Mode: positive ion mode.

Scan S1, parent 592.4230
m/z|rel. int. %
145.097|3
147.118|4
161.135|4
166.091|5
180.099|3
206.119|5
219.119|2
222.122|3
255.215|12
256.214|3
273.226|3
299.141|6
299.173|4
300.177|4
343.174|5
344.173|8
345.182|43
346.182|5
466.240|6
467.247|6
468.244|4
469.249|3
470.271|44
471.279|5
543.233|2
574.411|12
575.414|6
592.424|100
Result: C34H58NO7+; most likely C34H57NO7 as [M+H]+. No structure assigned. Retention 185 s.

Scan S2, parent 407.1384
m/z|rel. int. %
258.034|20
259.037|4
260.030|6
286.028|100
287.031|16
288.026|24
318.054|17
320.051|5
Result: Best structure, with high confidence: Amlodipine metabolite M9, CCOC(=O)c1c(COCCN)nc(C)c(C(=O)OC)c1-c1ccccc1Cl (C20H23ClN2O5, [M+H]+). Some main peaks are unassigned, so the spectrum may be mixed. Retention 187 s.

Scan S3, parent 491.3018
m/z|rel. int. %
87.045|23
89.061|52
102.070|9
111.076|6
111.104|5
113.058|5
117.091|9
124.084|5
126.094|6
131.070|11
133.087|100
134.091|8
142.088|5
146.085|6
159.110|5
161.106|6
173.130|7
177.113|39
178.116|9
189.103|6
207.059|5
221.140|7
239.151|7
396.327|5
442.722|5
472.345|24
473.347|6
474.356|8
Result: By mass alone: 133.087 C6H13O3+, 117.091 C6H13O2+, 87.045 C4H7O2+. Retention 189 s.

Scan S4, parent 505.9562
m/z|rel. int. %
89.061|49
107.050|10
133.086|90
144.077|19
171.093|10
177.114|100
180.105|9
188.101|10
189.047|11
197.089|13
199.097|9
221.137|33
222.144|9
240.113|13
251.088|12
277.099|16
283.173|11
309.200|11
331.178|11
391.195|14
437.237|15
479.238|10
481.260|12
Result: By mass alone: 144.077 C5H10N3O2+, 133.086 C6H13O3+. Retention 190 s.

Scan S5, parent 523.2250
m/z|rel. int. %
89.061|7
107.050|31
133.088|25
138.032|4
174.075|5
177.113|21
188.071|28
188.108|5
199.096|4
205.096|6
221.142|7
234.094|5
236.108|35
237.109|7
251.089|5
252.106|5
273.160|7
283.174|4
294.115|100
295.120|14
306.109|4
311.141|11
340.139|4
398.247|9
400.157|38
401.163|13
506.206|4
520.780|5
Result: By mass alone: 107.050 C7H7O+, 89.061 C4H9O2+. Retention 190 s.

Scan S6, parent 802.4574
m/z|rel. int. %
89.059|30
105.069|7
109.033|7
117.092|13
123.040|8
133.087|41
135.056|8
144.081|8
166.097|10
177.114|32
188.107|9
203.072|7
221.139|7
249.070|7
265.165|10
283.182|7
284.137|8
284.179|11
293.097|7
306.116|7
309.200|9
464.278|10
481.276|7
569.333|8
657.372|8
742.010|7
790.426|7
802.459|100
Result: By mass alone: 166.097 C8H12N3O+, 144.081 C10H10N+, 133.087 C6H13O3+, 105.069 C8H9+, 89.059 C4H9O2+. Retention 195 s.

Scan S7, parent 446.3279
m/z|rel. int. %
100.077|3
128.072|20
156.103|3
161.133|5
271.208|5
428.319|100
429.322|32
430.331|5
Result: Ion formula C27H44NO4+; adduct and structure open. A better scan would help confirm this. Retention 199 s.

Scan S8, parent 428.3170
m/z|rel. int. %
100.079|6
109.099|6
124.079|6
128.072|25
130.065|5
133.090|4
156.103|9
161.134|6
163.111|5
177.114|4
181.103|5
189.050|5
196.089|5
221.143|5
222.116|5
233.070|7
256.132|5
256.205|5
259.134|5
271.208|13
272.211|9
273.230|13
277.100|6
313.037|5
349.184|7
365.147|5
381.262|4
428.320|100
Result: By mass alone: 130.065 C9H8N+, 128.072 C6H10NO2+. Retention 199 s.

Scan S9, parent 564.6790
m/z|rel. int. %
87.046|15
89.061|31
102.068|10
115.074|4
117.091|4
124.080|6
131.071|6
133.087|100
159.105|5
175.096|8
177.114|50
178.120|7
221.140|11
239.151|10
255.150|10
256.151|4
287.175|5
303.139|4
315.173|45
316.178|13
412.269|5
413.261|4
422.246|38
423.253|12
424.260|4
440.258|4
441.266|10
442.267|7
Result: By mass alone: 133.087 C6H13O3+, 131.071 C6H11O3+, 89.061 C4H9O2+. Retention 200 s.

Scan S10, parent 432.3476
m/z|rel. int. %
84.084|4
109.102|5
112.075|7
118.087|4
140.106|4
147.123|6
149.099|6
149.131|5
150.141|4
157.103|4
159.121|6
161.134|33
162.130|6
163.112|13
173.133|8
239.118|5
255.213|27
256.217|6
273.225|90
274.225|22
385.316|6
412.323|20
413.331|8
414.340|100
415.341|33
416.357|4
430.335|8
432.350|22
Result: Ion formula C27H46NO3+; adduct and structure open. A better scan would help confirm this. Retention 203 s.

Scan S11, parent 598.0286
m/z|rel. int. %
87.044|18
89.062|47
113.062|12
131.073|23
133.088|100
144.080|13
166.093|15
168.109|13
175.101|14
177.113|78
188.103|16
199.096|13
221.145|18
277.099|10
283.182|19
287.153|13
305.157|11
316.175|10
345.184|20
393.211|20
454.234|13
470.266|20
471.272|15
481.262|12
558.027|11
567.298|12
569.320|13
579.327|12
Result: By mass alone: 144.080 C10H10N+, 87.044 C4H7O2+. Retention 203 s.

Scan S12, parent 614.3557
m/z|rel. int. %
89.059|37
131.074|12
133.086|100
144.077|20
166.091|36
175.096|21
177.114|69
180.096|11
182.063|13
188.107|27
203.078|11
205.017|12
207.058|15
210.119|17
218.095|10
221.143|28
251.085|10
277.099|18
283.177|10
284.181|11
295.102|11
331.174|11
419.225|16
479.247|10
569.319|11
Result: By mass alone: 133.086 C6H13O3+, 89.059 C4H9O2+. Retention 204 s.

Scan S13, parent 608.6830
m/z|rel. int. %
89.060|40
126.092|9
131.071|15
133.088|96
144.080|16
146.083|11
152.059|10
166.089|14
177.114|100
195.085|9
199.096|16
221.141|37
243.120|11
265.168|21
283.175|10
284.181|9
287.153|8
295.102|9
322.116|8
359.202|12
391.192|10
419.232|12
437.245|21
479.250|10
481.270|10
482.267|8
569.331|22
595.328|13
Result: By mass alone: 144.080 C10H10N+, 131.071 C6H11O3+, 126.092 C7H12NO+, 89.060 C4H9O2+. Retention 204 s.

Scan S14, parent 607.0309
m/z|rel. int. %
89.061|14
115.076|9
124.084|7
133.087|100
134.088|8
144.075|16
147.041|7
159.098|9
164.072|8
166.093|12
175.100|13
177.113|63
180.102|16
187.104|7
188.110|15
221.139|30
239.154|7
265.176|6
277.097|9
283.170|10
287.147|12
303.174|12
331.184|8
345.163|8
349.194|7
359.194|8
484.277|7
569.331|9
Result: By mass alone: 133.087 C6H13O3+, 115.076 C6H11O2+. Retention 205 s.

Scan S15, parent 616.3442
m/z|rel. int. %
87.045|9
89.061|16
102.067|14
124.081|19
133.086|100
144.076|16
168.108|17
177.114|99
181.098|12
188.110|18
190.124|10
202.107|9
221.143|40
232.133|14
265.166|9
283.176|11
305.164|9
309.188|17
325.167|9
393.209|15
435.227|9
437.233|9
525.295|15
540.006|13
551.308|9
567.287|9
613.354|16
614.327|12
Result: By mass alone: 133.086 C6H13O3+, 87.045 C4H7O2+. Retention 205 s.

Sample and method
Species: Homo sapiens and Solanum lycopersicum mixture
Instrument: maXis
Preparation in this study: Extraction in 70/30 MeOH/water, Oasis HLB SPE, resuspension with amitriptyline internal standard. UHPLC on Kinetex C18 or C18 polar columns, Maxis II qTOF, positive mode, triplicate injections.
Extract: 70/30 methanol/water, SPE Oasis HLB
Serum percent: 20
Material: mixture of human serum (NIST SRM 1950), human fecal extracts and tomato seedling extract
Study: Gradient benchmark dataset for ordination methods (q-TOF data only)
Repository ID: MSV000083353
